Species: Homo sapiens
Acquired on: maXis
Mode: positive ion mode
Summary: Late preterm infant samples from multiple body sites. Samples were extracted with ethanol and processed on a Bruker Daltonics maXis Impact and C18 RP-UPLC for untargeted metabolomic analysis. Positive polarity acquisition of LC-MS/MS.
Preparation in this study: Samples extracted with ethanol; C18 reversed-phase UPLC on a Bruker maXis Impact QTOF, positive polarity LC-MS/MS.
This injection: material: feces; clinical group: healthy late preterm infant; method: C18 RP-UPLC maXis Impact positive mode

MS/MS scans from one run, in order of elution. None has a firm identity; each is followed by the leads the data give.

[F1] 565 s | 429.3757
strong (>30%): 429.3760 [precursor]
medium (5-30%): 95.0861 [C7H11+] 109.1026 [C8H13+] 135.1183 [C10H15+] 147.1180 [C11H15+] 157.1029 [C12H13+] 159.1182 [C12H15+] 175.1129 [C12H15O+] 393.3553 [C29H45+ (2 H2O lost)] 411.3654 [C29H47O+ (H2O lost)] 412.3699
weak (<5%): 107.0872 [C8H11+] 123.1178 [C9H15+] 133.1024 [C10H13+] 145.1029 [C11H13+] 163.1127 [C11H15O+] 189.1304 253.1945
Identity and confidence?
[M+H]+ of C29H48O2; a weak lead is CCC(CCC(C)C1CCC2C3C(=O)C=C4CC(O)CCC4(C)C3CCC12C)C(C)C or something close to it. Class: Steroids and steroid derivatives.
Candidates for C29H48O2 [M+H]+, with the chance of each: CCC(CCC(C)C1CCC2C3C(=O)C=C4CC(O)CCC4(C)C3CCC12C)C(C)C 24% | 6alpha-hydroxystigmast-4-en-3-one, CCC(CCC(C)C1CCC2C3CC(O)C4=CC(=O)CCC4(C)C3CCC12C)C(C)C 10% | CCC(CCC(C)C1CCC2C3C(C=O)=C4CC(O)CCC4(C)C3CCC12C)C(C)C 5% | something else 61%

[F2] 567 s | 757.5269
strong (>30%): 757.5258 [precursor]
medium (5-30%): 184.0747
weak (<5%): 117.0919 [C6H13O2+] 157.1060 175.1342 [C9H19O3+] 186.1249 233.1773 331.2142 389.2527 [C27H33O2+] 447.2971 [C20H45N2NaO5P+] 505.3381 [C23H51N2NaO6P+] 506.3350 563.3805 [C32H54NO5P+•] 621.4246 622.4329 679.4688 737.5084 755.5660
What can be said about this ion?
Best ion formula, uncertain: C42H75N2NaO6P+. This ion alone may not settle the call.

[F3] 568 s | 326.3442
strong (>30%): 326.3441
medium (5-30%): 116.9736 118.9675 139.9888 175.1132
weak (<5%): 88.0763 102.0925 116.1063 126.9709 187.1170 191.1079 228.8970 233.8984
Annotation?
Best ion formula, uncertain: C21H44NO+. This scan alone may not settle the call.

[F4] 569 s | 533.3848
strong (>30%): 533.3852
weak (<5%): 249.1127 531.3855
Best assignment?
Best ion formula, uncertain: C30H54NaO6+. This ion alone may not settle the call.

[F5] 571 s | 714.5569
strong (>30%): 262.2551 [C18H32N+]
medium (5-30%): 245.2284 [C18H29+] 250.2559 [C17H32N+] 263.2569 272.2597 [C16H34NO2+] 280.2658 [C18H34NO+] 413.2896 504.4847 [C33H62NO2+] 516.4832 [C34H62NO2+] 517.4841 534.4933 [C34H64NO3+] 696.5450 [C40H74NO8+ (H2O lost)]
weak (<5%): 264.2630 518.4962 [C34H64NO2+] 535.4940 711.5349 712.5427
Which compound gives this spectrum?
A weak lead: HexCer 34:2;O3, C40H75NO9, [M+H]+.

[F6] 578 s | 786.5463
strong (>30%): 786.5464 [precursor]
medium (5-30%): 117.0925 [C6H13O2+] 447.2935
weak (<5%): 157.1048 175.1320 184.0768 [C12H10NO+] 186.1262 [C11H17NNa+] 331.2114 337.1047 389.2505 471.3162 505.3372 [C29H48NO4P+•] 506.3411 563.3794 621.4219 679.4654 [C38H66NO7P+•] 737.4977 783.6039
Best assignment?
Likely the lipid PC O-36:6 (C44H78NO7P, [M+Na]+). This ion alone may not settle the call.

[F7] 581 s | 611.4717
strong (>30%): 423.3645 [C30H47O+] 424.3693
medium (5-30%): 405.3536 [C30H45+] 425.3765 609.3433
Best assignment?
Ion C39H63O5+, likely [M+H]+ of C39H62O5; structure open. Class: Prenol lipids.

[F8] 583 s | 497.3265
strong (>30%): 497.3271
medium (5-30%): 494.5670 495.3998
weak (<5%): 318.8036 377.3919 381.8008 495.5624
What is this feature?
Ion formula C29H46NaO5+; adduct and structure open. This ion alone may not settle the call.

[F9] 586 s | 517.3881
strong (>30%): 233.1168 [C12H18NaO3+] 517.3887
medium (5-30%): 234.1207 235.1314 [C12H20NaO3+] 251.1289 515.3860
Best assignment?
Ion C30H54NaO5+, likely [M+Na]+ of C30H54O5; structure open.

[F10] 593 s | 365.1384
strong (>30%): 365.1385 [precursor]
medium (5-30%): 144.1415
weak (<5%): 95.0861 [C7H11+] 243.1003 [C13H16NaO3+]
Identity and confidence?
Best ion formula, uncertain: C20H22NaO5+.

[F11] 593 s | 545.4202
strong (>30%): 261.1476 [C14H22NaO3+] 545.4210 [precursor]
medium (5-30%): 239.1297 [C13H19O4+] 262.1501 383.3338 [C25H44NaO+]
What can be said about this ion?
Best ion formula, uncertain: C32H58NaO5+.

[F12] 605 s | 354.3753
strong (>30%): 354.3748 [precursor]
medium (5-30%): 88.0783 102.0925 [C5H12NO+]
weak (<5%): 74.0616 [C3H8NO+] 83.0870 [C6H11+] 97.1040 116.1071 [C6H14NO+] 135.1203 200.2032 [C12H26NO+] 284.2971 [C18H38NO+ (C5H10 lost)] 352.2193
What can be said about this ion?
[M+H]+ of C23H47NO; a weak lead is N-undecyldodecanamide, CCCCCCCCCCCNC(=O)CCCCCCCCCCC or something close to it. This scan alone may not settle the call.

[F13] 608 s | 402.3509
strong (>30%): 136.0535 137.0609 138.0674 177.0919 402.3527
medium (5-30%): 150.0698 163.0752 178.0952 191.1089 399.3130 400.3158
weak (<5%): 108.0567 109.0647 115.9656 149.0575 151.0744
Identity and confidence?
Tentative formulas, best first: C23H49NO2P+ (score 0.11, explains 61%). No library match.

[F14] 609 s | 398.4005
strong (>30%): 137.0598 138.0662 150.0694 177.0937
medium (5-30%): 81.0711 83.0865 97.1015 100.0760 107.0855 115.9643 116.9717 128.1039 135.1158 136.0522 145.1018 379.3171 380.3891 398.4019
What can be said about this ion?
Best ion formula, uncertain: C25H52NO2+. This scan alone may not settle the call.

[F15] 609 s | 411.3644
strong (>30%): 411.3639 [precursor]
medium (5-30%): 67.0571 81.0724 107.0867 [C8H11+] 109.1029 [C8H13+] 119.0871 [C9H11+] 123.1161 147.1180 [C11H15+] 157.1032 [C12H13+] 159.1173 [C12H15+] 163.1507 187.1473 189.1647 [C14H21+] 409.3870
weak (<5%): 107.0495 [C7H7O+] 121.1027 [C9H13+] 145.1043 161.1320
Annotation?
Best ion formula, uncertain: C29H47O+.
Candidates for C29H46O [M+H]+, with the chance of each: Stigmasta-7,22E,25-trien-3beta-ol, C=C(C)C(C=CC(C)C1CCC2C3=CCC4CC(O)CCC4(C)C3CCC21C)CC 13% | C=CC(CCC(C)C1CCC2C3CC=C4CC(O)CCC4(C)C3CCC12C)=C(C)C 9% | C=C(C(C)C)C1CC1C(C)C1CCC2C3CC=C4CC(O)CCC4(C)C3CCC12C 6% | 24,26-Dimethylcholesta-5,22,25(27)-trien-3beta-ol, C=C(CC)C(C)C=CC(C)C1CCC2C3CC=C4CC(O)CCC4(C)C3CCC12C 5% | 23-methylergosta-5, 7-22-trien-3beta-ol, CC(=CC(C)C1CCC2C3=CC=C4CC(O)CCC4(C)C3CCC21C)C(C)C(C)C 3% | something else 64%

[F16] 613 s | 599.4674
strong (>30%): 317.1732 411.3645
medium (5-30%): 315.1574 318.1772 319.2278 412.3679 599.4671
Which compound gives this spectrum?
Best ion formula, uncertain: C38H63O5+. This scan alone may not settle the call.

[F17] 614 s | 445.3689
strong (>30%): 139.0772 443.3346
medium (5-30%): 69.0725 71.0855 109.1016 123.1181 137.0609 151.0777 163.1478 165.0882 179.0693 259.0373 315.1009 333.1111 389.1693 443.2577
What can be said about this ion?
Best ion formula, uncertain: C29H49O3+. This spectrum alone may not be enough to confirm it. Some main peaks are unassigned, so the spectrum may be mixed.

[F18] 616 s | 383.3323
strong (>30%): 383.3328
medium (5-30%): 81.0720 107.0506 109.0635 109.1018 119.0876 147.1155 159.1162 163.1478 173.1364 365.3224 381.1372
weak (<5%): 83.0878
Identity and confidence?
Ion formula C27H43O+; adduct and structure open. This scan alone may not settle the call.

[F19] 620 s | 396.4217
strong (>30%): 396.4220 [precursor]
medium (5-30%): 172.1709 [C10H22NO+] 284.2953 [C18H38NO+]
weak (<5%): 81.0721 88.0751 95.0857 [C7H11+] 102.0938 121.1016 [C9H13+] 135.1166 144.1402 [C8H18NO+] 149.1331 [C11H17+] 159.1183 161.0981 161.1311 200.2011 [C12H26NO+] 228.2319 256.2686 261.2587
Best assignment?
[M+H]+ of C26H53NO; a weak lead is N-hexadecyldecanamide, CCCCCCCCCCCCCCCCNC(=O)CCCCCCCCC or something close to it. Class: Fatty Acyls.
Candidates for C26H53NO [M+H]+, with the chance of each: N-hexadecyldecanamide, CCCCCCCCCCCCCCCCNC(=O)CCCCCCCCC 40% | N-octyloctadecanamide, CCCCCCCCCCCCCCCCCC(=O)NCCCCCCCC 12% | 16-methyl-N-octylheptadecanamide, CCCCCCCCNC(=O)CCCCCCCCCCCCCCC(C)C 4% | something else 44%

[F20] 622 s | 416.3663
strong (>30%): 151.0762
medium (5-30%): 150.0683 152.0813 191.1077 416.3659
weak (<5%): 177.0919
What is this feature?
Tentative formulas, best first: C26H46N3O+ (score 0.46, explains 73%). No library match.

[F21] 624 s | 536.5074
strong (>30%): 262.2542 [C18H32N+]
medium (5-30%): 236.2390 [C16H30N+] 250.2549 [C17H32N+] 263.2581 264.2703 [C18H34N+] 280.2627 282.2789 336.8028 381.7943 426.8033
weak (<5%): 252.2684 254.2486 [C16H32NO+] 408.7944 518.4937 [C34H64NO2+ (H2O lost)]
Best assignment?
Ion C34H66NO3+, likely [M+H]+ of C34H65NO3; structure open. This scan alone may not settle the call.

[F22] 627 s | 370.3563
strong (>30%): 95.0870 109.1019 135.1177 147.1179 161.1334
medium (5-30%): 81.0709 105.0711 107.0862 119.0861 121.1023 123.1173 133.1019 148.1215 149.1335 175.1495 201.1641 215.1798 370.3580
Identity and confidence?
Ion C27H45+, likely [M+H-2H2O]+ of C27H48O2; structure open. Class: Steroids and steroid derivatives. What was isolated is the M+1 isotope of that ion.

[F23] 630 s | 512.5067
strong (>30%): 238.2537 [C16H32N+] 256.2646 [C16H34NO+] 494.4956 [C32H64NO2+ (H2O lost)] 495.4966
medium (5-30%): 95.0878 226.2525 228.2302 239.2540 257.2689 266.2798 274.2794 284.2939 476.4820 496.5022
weak (<5%): 512.5054 [precursor]
Identity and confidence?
A weak lead: Cer 32:0;O2, C32H65NO3, [M+H]+. This scan alone may not settle the call.

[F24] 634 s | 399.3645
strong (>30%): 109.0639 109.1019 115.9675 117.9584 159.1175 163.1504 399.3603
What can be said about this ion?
Ion formula C28H47O+; adduct and structure open. This scan alone may not settle the call.

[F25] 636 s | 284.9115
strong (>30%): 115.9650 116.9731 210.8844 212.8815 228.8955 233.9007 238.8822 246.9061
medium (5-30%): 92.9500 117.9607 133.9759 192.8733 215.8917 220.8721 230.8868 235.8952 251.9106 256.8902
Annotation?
Likely inorganic or metal-containing ion.
